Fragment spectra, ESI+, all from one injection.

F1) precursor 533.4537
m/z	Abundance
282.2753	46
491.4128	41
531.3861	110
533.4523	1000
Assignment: Tentative composition C32H62NaO4+. A better scan would help confirm this. RT 495 s.

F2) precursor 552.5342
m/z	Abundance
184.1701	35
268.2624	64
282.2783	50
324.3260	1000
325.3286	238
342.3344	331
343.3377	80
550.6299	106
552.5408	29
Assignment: Tentative composition C35H70NO3+. Class: Fatty Acyls. A better scan would help confirm this. RT 497 s.
Assigned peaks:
- 268.2624 = C17H34NO+
- 282.2783 = C18H36NO+
- 324.3260 = C21H42NO+
- 552.5408 = C35H70NO3+ precursor

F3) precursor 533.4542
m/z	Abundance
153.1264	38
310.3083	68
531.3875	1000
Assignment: The ion is C32H62NaO4+. This ion alone may not settle the call. Much of the strong signal is not assigned to this ion. RT 502 s.

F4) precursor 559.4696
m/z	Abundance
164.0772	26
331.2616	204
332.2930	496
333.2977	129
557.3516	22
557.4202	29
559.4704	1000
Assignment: Tentative composition C34H64NaO4+. A better scan would help confirm this. RT 504 s.

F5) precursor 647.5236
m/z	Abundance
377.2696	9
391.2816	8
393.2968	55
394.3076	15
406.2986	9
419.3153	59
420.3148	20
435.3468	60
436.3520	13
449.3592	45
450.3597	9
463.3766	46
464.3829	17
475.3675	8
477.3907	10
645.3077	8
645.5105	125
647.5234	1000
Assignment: Tentative composition C38H72NaO6+. A better scan would help confirm this. RT 508 s.
Assigned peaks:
- 391.2816 = C22H40NaO4+
- 393.2968 = C22H42NaO4+
- 394.3076 = C24H42O4+•
- 435.3468 = C27H47O4+
- 449.3592 = C26H50NaO4+
- 477.3907 = C28H54NaO4+
- 647.5234 = C38H72NaO6+ precursor
Chance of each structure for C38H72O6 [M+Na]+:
- 4,7-di(decanoyloxy)octyl decanoate, CCCCCCCCCC(=O)OCCCC(CCC(C)OC(=O)CCCCCCCCC)OC(=O)CCCCCCCCC (0.08)
- something else (0.92)

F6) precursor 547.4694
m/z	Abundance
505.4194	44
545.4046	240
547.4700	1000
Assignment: The ion is C33H64NaO4+. This ion alone may not settle the call. RT 513 s.

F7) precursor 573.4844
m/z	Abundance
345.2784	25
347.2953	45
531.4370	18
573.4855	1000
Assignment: Tentative composition C35H66NaO4+. A better scan would help confirm this. RT 519 s.

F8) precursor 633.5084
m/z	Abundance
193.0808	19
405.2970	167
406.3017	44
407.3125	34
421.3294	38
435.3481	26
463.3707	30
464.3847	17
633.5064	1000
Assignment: Tentative composition C37H70NaO6+. A better scan would help confirm this. RT 521 s.
Assigned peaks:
- 405.2970 = C23H42NaO4+
- 407.3125 = C23H44NaO4+
- 421.3294 = C24H46NaO4+
- 633.5064 = C37H70NaO6+ precursor

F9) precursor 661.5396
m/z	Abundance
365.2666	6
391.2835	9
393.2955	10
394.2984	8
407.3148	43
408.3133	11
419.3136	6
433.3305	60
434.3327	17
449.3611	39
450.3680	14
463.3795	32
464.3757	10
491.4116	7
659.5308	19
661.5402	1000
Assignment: Tentative composition C39H74NaO6+. A better scan would help confirm this. RT 528 s.

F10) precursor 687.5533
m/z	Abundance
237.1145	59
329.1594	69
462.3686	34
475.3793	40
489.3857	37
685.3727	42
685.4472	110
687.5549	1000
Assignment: Tentative composition C41H76NaO6+. A better scan would help confirm this. RT 533 s.

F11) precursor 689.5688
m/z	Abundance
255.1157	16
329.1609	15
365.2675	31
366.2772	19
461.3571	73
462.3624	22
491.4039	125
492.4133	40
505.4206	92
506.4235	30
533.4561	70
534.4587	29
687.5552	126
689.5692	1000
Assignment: Tentative composition C41H78NaO6+. A better scan would help confirm this. RT 536 s.

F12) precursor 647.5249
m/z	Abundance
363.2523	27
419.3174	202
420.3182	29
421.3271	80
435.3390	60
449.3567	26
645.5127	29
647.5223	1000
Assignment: Tentative composition C38H72NaO6+. A better scan would help confirm this. RT 538 s.

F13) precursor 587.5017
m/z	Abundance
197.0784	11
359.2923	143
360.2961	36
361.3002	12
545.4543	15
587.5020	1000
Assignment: Tentative composition C36H68NaO4+. RT 542 s.
Assigned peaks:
- 197.0784 = C8H14NaO4+
- 359.2923 = C22H40NaO2+
- 545.4543 = C33H62NaO4+ (loss of C3H6)
- 587.5020 = C36H68NaO4+ precursor

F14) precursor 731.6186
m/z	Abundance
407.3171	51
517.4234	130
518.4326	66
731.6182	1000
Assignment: Likely formula C46H82O6 ([M+H]+, ion C46H83O6+). Class: Glycerolipids. RT 546 s.
Assigned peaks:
- 517.4234 = C33H57O4+
- 518.4326 = C33H58O4+•
- 731.6182 = C46H83O6+ precursor

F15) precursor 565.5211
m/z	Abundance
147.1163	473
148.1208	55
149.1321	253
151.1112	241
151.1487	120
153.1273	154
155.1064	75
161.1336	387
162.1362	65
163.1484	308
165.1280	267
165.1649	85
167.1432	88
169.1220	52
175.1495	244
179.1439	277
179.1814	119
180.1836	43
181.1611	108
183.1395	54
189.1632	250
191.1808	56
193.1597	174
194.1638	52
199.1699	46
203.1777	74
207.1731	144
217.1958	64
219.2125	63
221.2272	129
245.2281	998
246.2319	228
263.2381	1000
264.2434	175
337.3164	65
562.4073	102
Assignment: The ion is C36H69O4+. RT 547 s.

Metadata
MS platform: maXis
This injection: material: synthetic acyl ester mixture with fatty acid C14:0; method: LC-MS/MS, maXis Q-ToF, positive mode; run type: standard
Project: Synthetic mixtures of acyl esters
